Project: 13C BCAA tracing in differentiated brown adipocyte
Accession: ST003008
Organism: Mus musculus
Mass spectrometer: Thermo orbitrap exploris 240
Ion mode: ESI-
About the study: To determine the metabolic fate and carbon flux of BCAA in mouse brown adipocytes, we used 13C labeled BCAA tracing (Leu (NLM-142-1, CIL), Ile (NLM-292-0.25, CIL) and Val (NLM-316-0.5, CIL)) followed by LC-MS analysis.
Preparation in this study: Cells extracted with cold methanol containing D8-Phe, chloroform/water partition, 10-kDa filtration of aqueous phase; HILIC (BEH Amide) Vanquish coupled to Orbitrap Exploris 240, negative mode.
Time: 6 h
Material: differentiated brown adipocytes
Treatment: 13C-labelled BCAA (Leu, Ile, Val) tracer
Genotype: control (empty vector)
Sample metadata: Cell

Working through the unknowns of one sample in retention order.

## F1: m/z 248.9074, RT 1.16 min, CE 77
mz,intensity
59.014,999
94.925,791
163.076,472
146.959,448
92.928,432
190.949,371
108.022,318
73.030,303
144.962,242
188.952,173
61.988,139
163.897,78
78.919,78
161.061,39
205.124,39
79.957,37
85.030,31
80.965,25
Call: Likely inorganic or metal-containing ion.

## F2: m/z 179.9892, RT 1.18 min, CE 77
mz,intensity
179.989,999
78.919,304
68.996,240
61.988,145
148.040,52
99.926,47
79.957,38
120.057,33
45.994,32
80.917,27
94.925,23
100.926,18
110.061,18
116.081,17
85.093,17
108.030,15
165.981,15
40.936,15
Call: Unassigned.

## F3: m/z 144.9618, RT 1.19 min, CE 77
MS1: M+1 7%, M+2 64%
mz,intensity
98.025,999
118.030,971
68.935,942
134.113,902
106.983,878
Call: Best ion formula, uncertain: C6H3Cl2-. May be an in-source fragment. Some main peaks are unassigned, so the spectrum may be mixed.

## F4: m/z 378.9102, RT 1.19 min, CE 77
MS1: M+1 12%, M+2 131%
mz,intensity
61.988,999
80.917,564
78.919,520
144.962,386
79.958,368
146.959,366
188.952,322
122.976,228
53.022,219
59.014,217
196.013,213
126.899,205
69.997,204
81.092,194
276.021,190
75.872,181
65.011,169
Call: Likely inorganic or metal-containing ion. This scan alone may not settle the call.

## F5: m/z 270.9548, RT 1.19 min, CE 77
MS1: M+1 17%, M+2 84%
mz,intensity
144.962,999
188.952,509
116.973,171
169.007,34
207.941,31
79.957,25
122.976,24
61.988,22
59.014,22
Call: Likely inorganic or metal-containing ion.

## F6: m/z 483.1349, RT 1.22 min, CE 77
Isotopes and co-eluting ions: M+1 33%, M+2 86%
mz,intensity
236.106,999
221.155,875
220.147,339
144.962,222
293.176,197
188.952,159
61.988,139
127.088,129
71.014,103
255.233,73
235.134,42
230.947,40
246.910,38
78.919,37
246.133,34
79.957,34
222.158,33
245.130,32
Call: Small ions: 127.088 C6H11N2O-, 71.014 C3H3O2-.

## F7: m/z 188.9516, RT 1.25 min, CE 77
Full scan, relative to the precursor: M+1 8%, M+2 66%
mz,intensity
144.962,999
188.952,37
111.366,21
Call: Losses from the precursor: CO2 to 144.962. The ion is C7H3Cl2O2-. This scan alone may not settle the call.

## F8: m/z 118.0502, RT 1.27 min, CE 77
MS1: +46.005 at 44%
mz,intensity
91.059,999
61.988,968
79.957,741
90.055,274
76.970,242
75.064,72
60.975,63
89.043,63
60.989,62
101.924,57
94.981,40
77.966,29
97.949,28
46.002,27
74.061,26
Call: Losses from the precursor: CO to 90.055, C4H8 to 61.988.

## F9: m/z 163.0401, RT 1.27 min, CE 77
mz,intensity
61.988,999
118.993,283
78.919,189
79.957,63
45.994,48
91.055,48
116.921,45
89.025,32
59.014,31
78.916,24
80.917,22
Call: The ion is C9H7O3-. Some main peaks are unassigned, so the spectrum may be mixed. The spectrum may be mixed.

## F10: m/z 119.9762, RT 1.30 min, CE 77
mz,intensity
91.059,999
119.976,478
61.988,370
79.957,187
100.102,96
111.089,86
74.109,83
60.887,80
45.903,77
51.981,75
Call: Best ion formula, uncertain: C2H2NO3S-. The spectrum may be mixed.

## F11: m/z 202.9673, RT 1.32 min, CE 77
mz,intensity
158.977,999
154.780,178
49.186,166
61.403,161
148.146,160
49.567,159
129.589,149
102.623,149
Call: Losses from the precursor: CO2 to 158.977. The ion is C8H5Cl2O2-. This scan alone may not settle the call. Some main peaks are unassigned, so the spectrum may be mixed. The spectrum may be mixed.

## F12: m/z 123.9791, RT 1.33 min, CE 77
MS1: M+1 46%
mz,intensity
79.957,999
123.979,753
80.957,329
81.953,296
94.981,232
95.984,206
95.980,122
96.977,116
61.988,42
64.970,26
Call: Losses from the precursor: CO to 95.984. Likely formula C2H4O4S ([M-H]-, ion C2H3O4S-). What was isolated is the M+1 isotope of that ion.

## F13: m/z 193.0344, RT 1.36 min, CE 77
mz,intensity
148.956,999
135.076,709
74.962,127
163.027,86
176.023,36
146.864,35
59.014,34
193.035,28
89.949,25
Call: Likely inorganic or metal-containing ion. The spectrum may be mixed.

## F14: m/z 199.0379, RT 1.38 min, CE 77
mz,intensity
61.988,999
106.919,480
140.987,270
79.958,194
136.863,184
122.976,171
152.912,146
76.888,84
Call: Likely inorganic or metal-containing ion.

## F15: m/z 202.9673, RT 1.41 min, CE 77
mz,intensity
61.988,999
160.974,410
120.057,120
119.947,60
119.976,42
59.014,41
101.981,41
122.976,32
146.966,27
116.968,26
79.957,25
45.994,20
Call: The ion is C8H5Cl2O2-. This scan alone may not settle the call. Some main peaks are unassigned, so the spectrum may be mixed. The spectrum may be mixed.

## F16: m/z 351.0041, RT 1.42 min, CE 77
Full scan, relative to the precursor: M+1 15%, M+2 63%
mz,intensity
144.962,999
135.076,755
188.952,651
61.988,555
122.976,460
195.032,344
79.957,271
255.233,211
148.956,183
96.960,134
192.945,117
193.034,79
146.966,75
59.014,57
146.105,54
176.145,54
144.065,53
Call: Losses from the precursor: C6H10O5 to 188.952. Fragments: 188.952 C7H3Cl2O2-, 144.962 C6H3Cl2-. Best ion formula, uncertain: C13H13Cl2O7-. Some main peaks are unassigned, so the spectrum may be mixed.

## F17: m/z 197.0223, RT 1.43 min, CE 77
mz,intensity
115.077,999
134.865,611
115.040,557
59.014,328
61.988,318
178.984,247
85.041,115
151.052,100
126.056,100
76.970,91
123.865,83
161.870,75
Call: The ion is C6H10ClO5-. Another ion of the same compound would help confirm this. Some main peaks are unassigned, so the spectrum may be mixed.

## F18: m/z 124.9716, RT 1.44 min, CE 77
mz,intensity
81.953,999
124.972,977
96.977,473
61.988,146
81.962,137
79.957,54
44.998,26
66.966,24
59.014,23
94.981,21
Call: Likely inorganic or metal-containing ion.

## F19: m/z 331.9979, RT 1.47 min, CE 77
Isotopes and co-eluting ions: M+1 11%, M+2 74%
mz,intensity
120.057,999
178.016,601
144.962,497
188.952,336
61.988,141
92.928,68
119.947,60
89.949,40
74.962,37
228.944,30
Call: Likely metal adduct ion.

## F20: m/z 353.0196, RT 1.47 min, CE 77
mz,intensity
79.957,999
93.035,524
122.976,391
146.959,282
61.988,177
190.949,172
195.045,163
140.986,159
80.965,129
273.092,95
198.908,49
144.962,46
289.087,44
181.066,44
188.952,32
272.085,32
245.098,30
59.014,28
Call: Small ions: 93.035 C6H5O-. Candidate ion formulas, none certain: C12H9N4O7S-, score 0.41. The spectrum may be mixed.

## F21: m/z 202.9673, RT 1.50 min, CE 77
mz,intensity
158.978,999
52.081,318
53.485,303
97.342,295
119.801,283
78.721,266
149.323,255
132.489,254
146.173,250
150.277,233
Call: Losses from the precursor: CO2 to 158.978. Likely formula C8H6Cl2O2 ([M-H]-, ion C8H5Cl2O2-). Some main peaks are unassigned, so the spectrum may be mixed. The spectrum may be mixed.

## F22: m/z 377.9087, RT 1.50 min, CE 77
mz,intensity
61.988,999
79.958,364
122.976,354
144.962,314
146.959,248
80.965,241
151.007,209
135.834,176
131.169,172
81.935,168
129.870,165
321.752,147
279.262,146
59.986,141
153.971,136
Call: Likely inorganic or metal-containing ion.

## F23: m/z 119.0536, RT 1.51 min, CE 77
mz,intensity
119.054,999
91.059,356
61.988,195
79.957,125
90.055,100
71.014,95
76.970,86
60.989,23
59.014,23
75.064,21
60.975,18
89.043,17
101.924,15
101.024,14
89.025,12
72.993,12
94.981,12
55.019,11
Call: Losses from the precursor: CO to 91.059.

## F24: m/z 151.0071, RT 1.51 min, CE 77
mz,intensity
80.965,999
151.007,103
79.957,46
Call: [M-H]- of C4H8O4S, probably 3-oxobutane-1-sulfonic acid, CC(=O)CCS(=O)(=O)O. Class: Organic sulfonic acids and derivatives.
Possible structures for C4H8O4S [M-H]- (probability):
3-oxobutane-1-sulfonic acid, CC(=O)CCS(=O)(=O)O (76%)
not listed (24%)

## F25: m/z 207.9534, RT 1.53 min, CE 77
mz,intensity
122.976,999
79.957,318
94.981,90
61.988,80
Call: Likely inorganic or metal-containing ion.
